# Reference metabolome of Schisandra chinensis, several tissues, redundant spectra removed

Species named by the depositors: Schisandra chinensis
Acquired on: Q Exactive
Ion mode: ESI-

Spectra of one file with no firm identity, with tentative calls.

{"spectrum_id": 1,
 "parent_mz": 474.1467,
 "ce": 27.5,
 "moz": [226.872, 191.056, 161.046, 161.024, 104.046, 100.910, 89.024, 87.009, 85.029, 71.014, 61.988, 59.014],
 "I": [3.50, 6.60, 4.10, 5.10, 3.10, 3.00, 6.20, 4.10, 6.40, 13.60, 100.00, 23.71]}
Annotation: Small ions: 89.024 C3H5O3-, 85.029 C4H5O2-, 71.014 C3H3O2-, 59.014 C2H3O2-.

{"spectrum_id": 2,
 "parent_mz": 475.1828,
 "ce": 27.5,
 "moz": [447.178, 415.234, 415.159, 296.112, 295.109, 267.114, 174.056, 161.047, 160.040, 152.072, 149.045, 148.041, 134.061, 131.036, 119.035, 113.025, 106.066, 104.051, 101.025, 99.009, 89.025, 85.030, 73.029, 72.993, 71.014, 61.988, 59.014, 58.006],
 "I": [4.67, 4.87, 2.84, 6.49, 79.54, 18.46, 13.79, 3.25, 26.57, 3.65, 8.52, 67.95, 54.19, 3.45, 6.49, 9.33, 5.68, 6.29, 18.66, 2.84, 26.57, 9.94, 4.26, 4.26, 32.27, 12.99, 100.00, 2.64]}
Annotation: Tentative composition C21H31O12-.

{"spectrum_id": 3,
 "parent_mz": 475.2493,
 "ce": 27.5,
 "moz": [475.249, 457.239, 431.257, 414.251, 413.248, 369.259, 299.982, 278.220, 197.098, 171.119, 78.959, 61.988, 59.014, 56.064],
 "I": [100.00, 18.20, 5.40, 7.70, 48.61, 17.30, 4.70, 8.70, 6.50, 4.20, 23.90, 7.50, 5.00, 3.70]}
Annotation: Tentative composition C30H35O5-.

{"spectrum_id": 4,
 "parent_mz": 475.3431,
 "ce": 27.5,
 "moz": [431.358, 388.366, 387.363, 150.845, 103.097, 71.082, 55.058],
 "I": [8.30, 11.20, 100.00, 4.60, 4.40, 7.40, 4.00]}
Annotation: Tentatively CC(C)CCCC(C)C1CCC2C3C(C)CC(=O)C(C)(CC(CC(=O)O)C(=O)O)C3CCC12C (C29H48O5, [M-H]-). Class: Prenol lipids. Confidence 0.62.
Fragment ions: m/z 387.363 C27H47O-
Candidates for C29H48O5 [M-H]-, with the chance of each: CC(C)CCCC(C)C1CCC2C3C(C)CC(=O)C(C)(CC(CC(=O)O)C(=O)O)C3CCC12C: 0.62; CCCCCCCOc1cccc(C(CCCC(C)C)C(=O)O)c1C(CCCC(C)C)C(=O)O: 0.05; none of these: 0.33

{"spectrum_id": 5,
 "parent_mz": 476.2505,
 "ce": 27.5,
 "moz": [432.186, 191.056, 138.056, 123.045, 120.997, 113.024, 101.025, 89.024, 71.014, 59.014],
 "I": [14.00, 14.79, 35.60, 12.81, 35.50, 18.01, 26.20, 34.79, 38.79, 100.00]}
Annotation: Tentative composition C22H38NO10-. Confidence 0.79.
Fragment ions: m/z 191.056 C7H11O6-; m/z 138.056 C7H8NO2-; m/z 123.045 C7H7O2-; m/z 113.024 C5H5O3-; m/z 101.025 C4H5O3-; m/z 89.024 C3H5O3-; m/z 71.014 C3H3O2-; m/z 59.014 C2H3O2-

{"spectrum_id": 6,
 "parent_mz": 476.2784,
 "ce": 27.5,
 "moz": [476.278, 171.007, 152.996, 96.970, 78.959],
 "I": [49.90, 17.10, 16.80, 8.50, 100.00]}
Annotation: Likely GP-NAE 18:2, CCCCCC=CCC=CCCCCCCCC(=O)NCCOP(=O)(O)OCC(O)CO or a close isomer (C23H44NO7P, [M-H]-). Class: Glycerophospholipids. Confidence 0.78.
Fragment ions: m/z 476.278 C23H43NO7P- (precursor); m/z 171.007 C3H8O6P-; m/z 152.996 C3H6O5P-; m/z 96.970 H2O4P-; m/z 78.959 O3P-
Candidates for C23H44NO7P [M-H]-, with the chance of each: GP-NAE 18:2, CCCCCC=CCC=CCCCCCCCC(=O)NCCOP(=O)(O)OCC(O)CO: 0.78; none of these: 0.22

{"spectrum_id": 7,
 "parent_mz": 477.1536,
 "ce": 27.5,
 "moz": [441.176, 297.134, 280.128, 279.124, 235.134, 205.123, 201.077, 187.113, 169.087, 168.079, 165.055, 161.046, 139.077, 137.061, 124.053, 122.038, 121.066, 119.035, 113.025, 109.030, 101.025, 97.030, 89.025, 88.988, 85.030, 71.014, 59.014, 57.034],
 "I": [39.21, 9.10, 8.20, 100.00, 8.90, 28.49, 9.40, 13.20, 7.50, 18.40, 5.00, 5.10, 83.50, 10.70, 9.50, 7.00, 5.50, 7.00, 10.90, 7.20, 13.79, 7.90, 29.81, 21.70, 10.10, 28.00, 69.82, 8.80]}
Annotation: Small ions: 161.046 C6H9O5-, 137.061 C8H9O2-, 121.066 C8H9O-, 119.035 C4H7O4-, 113.025 C5H5O3-, 109.030 C6H5O2-, 101.025 C4H5O3-, 97.030 C5H5O2-, 89.025 C3H5O3-, 85.030 C4H5O2-, 71.014 C3H3O2-, 59.014 C2H3O2-, 57.034 C3H5O-. Commonly read as 89.025 (lactate), though other structures fit.

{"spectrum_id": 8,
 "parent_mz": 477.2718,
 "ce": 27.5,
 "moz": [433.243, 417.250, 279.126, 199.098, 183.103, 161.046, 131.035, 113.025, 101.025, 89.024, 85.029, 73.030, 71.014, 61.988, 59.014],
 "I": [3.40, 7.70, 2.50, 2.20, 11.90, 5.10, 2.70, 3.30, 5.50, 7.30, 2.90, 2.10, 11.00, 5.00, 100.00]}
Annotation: Likely formula C21H38O8 ([M+CH3COO]-, ion C23H41O10-). Class: Prenol lipids. Confidence 0.79.
Fragment ions: m/z 417.250 C21H37O8-; m/z 183.103 C10H15O3-; m/z 161.046 C6H9O5-; m/z 101.025 C4H5O3-; m/z 89.024 C3H5O3-; m/z 71.014 C3H3O2-; m/z 59.014 C2H3O2-

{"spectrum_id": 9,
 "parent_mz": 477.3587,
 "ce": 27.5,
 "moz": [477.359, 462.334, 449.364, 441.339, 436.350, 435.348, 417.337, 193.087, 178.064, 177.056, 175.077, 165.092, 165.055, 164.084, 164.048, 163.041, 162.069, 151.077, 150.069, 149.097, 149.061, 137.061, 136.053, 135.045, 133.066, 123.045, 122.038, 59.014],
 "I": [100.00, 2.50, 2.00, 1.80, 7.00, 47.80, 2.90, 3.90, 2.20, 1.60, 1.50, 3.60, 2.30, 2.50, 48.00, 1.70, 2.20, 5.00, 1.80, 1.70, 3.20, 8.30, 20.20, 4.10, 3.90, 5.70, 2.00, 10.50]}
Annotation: Tentative composition C29H49O5-. Confidence 0.88.
Fragment ions: m/z 477.359 C29H49O5- (precursor); m/z 449.364 C28H49O4-; m/z 435.348 C27H47O4-; m/z 193.087 C11H13O3-; m/z 165.092 C10H13O2-; m/z 165.055 C9H9O3-; m/z 164.048 C9H8O3-•; m/z 151.077 C9H11O2-; m/z 149.061 C9H9O2-; m/z 137.061 C8H9O2-; m/z 136.053 C8H8O2-•; m/z 135.045 C8H7O2-; m/z 133.066 C9H9O-; m/z 123.045 C7H7O2-; m/z 59.014 C2H3O2-

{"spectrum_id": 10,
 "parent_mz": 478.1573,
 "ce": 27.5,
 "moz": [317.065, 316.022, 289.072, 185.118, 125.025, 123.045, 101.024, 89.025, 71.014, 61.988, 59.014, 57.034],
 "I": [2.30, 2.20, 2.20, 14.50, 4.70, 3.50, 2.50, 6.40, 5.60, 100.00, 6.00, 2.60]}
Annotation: Small ions: 89.025 C3H5O3-, 71.014 C3H3O2-, 59.014 C2H3O2-.

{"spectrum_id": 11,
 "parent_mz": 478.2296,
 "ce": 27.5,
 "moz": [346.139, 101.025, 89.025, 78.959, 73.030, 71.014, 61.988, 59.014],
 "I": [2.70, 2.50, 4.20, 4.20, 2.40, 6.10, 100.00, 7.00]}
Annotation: Small ions: 71.014 C3H3O2-, 59.014 C2H3O2-.

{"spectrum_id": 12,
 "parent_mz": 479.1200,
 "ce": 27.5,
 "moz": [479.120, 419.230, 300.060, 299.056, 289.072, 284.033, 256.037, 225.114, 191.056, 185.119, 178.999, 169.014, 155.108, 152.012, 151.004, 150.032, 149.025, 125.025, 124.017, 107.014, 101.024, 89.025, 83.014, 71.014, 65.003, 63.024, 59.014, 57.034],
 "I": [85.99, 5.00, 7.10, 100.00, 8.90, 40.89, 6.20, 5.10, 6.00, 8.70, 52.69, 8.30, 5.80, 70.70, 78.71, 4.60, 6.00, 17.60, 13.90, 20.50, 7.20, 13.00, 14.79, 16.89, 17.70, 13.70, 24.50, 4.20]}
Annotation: [M-H]- of C22H24O12; a weak lead is COc1cc(C2Oc3cc(O)cc(O)c3C(=O)C2OC2OC(CO)C(O)C(O)C2O)ccc1O or something close to it. Class: Flavonoids. Confidence 0.52.
Fragment ions: m/z 479.120 C22H23O12- (precursor); m/z 299.056 C16H11O6-; m/z 289.072 C15H13O6-; m/z 284.033 C15H8O6-•; m/z 225.114 C12H17O4-; m/z 191.056 C7H11O6-; m/z 185.119 C10H17O3-; m/z 169.014 C7H5O5-; m/z 155.108 C9H15O2-; m/z 152.012 C7H4O4-•; m/z 149.025 C8H5O3-; m/z 125.025 C6H5O3-; m/z 124.017 C6H4O3-•; m/z 101.024 C4H5O3-; m/z 89.025 C3H5O3-; m/z 83.014 C4H3O2-; m/z 71.014 C3H3O2-; m/z 65.003 C4HO-; m/z 63.024 C5H3-; m/z 59.014 C2H3O2-; m/z 57.034 C3H5O-
Candidates for C22H24O12 [M-H]-, with the chance of each: COc1cc(C2Oc3cc(O)cc(O)c3C(=O)C2OC2OC(CO)C(O)C(O)C2O)ccc1O: 0.39; none of these: 0.61

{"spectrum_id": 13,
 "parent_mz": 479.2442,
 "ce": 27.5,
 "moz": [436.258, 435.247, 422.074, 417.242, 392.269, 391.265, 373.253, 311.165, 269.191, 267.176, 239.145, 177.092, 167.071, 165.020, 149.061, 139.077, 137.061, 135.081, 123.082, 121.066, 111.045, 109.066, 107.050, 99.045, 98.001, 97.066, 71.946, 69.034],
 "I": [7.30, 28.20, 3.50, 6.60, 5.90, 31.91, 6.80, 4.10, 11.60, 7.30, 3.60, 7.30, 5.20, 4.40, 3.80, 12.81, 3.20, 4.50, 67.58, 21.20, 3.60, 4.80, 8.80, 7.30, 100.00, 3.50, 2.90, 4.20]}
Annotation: Tentative composition C29H35O6-. Confidence 0.87.
Fragment ions: m/z 391.265 C27H35O2-; m/z 373.253 C27H33O-; m/z 311.165 C20H23O3-; m/z 269.191 C19H25O-; m/z 267.176 C19H23O-; m/z 177.092 C11H13O2-; m/z 167.071 C9H11O3-; m/z 165.020 C8H5O4-; m/z 139.077 C8H11O2-; m/z 135.081 C9H11O-; m/z 123.082 C8H11O-; m/z 121.066 C8H9O-; m/z 109.066 C7H9O-; m/z 107.050 C7H7O-; m/z 99.045 C5H7O2-; m/z 98.001 C4H2O3-•; m/z 69.034 C4H5O-

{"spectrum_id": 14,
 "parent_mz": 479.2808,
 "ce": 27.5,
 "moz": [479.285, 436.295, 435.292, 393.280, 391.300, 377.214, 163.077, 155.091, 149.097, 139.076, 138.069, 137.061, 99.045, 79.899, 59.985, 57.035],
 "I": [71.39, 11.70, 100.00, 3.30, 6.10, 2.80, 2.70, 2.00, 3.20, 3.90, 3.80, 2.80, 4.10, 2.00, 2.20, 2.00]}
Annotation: Losses from the precursor: CO2 to 435.292. Tentative formulas, best first: C30H39O5-, score 0.80. If C30H39O5-: fragments: 435.292 C29H39O3-, 99.045 C5H7O2-.

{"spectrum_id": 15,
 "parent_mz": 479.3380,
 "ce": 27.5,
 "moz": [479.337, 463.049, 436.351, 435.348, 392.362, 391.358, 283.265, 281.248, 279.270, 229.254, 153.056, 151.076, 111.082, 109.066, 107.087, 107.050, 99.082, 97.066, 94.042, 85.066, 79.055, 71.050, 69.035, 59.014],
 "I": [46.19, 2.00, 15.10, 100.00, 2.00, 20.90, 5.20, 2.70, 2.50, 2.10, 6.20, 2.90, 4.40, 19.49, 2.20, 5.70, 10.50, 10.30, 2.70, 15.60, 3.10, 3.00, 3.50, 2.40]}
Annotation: Likely formula C28H48O6 ([M-H]-, ion C28H47O6-). Confidence 0.80.
Fragment ions: m/z 479.337 C28H47O6- (precursor); m/z 435.348 C27H47O4-; m/z 391.358 C26H47O2-; m/z 283.265 C18H35O2-; m/z 153.056 C8H9O3-; m/z 111.082 C7H11O-; m/z 109.066 C7H9O-; m/z 107.050 C7H7O-; m/z 99.082 C6H11O-; m/z 97.066 C6H9O-; m/z 85.066 C5H9O-
Candidates for C28H48O6 [M-H]-, with the chance of each: CCCCCCCCCCCCCCCC(O)CC1CC(O)CC2(CC3OC(=O)C=CC3O2)O1: 0.13; CC1C=C(CCCCCCCCCCCCC(O)C2CCC(C3CCC(C(C)O)O3)O2)C(=O)O1: 0.04; none of these: 0.83

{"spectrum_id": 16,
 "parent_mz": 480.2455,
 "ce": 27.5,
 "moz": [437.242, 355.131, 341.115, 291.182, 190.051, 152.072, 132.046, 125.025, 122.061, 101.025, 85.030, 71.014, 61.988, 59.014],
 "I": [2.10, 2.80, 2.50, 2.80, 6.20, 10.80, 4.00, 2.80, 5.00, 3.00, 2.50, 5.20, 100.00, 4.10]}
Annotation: Tentative formulas, best first: C21H38NO11-, score 0.89. If C21H38NO11-: peaks explained: 190.051 C10H8NO3-, 152.072 C8H10NO2-, 132.046 C8H6NO-, 122.061 C7H8NO-, 71.014 C3H3O2-, 59.014 C2H3O2-.

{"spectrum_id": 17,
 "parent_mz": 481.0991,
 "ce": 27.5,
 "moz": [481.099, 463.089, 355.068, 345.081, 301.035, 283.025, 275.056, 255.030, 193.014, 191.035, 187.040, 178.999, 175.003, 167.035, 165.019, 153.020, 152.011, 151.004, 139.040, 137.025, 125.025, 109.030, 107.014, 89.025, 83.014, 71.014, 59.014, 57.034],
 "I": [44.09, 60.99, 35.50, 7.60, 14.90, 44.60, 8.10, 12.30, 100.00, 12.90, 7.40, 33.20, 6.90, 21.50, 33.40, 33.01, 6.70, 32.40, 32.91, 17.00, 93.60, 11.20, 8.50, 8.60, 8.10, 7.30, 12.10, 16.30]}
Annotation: [M-H]- of C21H22O13; a weak lead is O=C1c2c(O)cc(O)cc2OC(c2cc(O)c(OC3OC(CO)C(O)C(O)C3O)c(O)c2)C1O or something close to it. Class: Flavonoids. Confidence 0.51.
Fragment ions: m/z 481.099 C21H21O13- (precursor); m/z 463.089 C21H19O12-; m/z 355.068 C15H15O10-; m/z 275.056 C14H11O6-; m/z 193.014 C9H5O5-; m/z 191.035 C10H7O4-; m/z 187.040 C11H7O3-; m/z 167.035 C8H7O4-; m/z 165.019 C8H5O4-; m/z 153.020 C7H5O4-; m/z 139.040 C7H7O3-; m/z 137.025 C7H5O3-; m/z 125.025 C6H5O3-; m/z 109.030 C6H5O2-; m/z 89.025 C3H5O3-; m/z 83.014 C4H3O2-; m/z 71.014 C3H3O2-; m/z 59.014 C2H3O2-; m/z 57.034 C3H5O-

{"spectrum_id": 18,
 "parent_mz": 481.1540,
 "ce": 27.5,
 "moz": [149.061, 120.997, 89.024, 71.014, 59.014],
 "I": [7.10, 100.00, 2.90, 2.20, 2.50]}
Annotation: Tentative formulas, best first: C23H29O9S-, score 0.81; C25H26N2O6P-, score 0.18. The first would be C23H30O9S as [M-H]-. If C23H29O9S-: fragment formulas: 149.061 C9H9O2-, 120.997 C3H5O3S-.

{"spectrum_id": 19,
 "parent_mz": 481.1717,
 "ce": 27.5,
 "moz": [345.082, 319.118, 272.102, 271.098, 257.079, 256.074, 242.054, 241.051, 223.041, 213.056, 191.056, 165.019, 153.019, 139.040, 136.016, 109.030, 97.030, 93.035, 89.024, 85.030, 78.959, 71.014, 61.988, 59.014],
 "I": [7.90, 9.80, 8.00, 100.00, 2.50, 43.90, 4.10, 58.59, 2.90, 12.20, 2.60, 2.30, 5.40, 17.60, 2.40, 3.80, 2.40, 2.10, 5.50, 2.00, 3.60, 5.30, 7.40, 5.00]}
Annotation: Likely formula C23H30O11 ([M-H]-, ion C23H29O11-). Class: Stilbenes. Confidence 0.89.
Fragment ions: m/z 271.098 C16H15O4-; m/z 256.074 C15H12O4-•; m/z 241.051 C14H9O4-; m/z 213.056 C13H9O3-; m/z 153.019 C7H5O4-; m/z 139.040 C7H7O3-; m/z 89.024 C3H5O3-; m/z 71.014 C3H3O2-; m/z 59.014 C2H3O2-
Candidates for C23H30O11 [M-H]-, with the chance of each: COc1cc(C(CO)C(O)c2ccc(OC3OC(CO)C(O)C(O)C3O)c(OC)c2)ccc1O: 0.19; COc1cc(C(O)C(CO)c2ccc(OC3OC(CO)C(O)C(O)C3O)c(OC)c2)ccc1O (in silico): 0.07; none of these: 0.74
